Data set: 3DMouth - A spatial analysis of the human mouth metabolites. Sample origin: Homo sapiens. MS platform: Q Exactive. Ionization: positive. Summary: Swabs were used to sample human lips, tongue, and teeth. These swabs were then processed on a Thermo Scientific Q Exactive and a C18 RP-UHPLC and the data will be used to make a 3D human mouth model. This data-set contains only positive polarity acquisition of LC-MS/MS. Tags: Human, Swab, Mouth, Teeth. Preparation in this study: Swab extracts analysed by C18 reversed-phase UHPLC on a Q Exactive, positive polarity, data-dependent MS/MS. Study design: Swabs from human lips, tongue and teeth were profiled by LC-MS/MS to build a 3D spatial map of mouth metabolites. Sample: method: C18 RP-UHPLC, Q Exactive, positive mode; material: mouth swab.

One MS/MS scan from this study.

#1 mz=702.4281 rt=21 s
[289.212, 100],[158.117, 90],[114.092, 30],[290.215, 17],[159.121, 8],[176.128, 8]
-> Formula candidates: C34H65NNaO10S+, score 0.08. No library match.
